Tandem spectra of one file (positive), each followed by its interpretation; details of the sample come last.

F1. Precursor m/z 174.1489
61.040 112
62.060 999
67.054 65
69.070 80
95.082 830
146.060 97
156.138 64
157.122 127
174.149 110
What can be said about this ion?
Ion formula probably C9H20NO2+. The call may need more than this one scan. Estimated probability 0.84. tR 10.2 min.
Peaks:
  174.149 = C9H20NO2+ precursor
  157.122 = C9H17O2+ (loss of NH3)
  156.138 = C9H18NO+ (loss of H2O)
  69.070 = C5H9+ (loss of C4H11NO2)
  67.054 = C5H7+ (loss of C4H13NO2)
  62.060 = C2H8NO+ (loss of C7H12O)

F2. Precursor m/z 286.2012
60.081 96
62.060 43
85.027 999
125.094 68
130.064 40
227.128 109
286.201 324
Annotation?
Ion formula probably C15H28NO4+. The call may need more than this one scan. Estimated probability 0.75. tR 10.2 min.
Peaks:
  286.201 = C15H28NO4+ precursor
  227.128 = C12H19O4+ (loss of C3H9N)
  130.064 = C9H8N+ (loss of C6H20O4)
  85.027 = C4H5O2+
  62.060 = C2H8NO+
  60.081 = C3H10N+

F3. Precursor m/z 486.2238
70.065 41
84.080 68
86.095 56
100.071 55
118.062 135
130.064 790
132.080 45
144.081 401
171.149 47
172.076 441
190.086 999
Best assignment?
Ion formula probably C25H32N3O7+. Estimated probability 0.61. tR 10.3 min.
Peaks:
  190.086 = C11H12NO2+
  172.076 = C11H10NO+
  171.149 = C9H19N2O+
  144.081 = C10H10N+
  132.080 = C9H10N+
  130.064 = C9H8N+
  86.095 = C5H12N+
  84.080 = C5H10N+
  70.065 = C4H8N+

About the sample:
Organism or sample type: Caenorhabditis elegans
Instrument: Q Exactive HF
This injection: material: spent medium (exo-metabolome); method: positive ion mode; genotype: cest-33 mutant
Study: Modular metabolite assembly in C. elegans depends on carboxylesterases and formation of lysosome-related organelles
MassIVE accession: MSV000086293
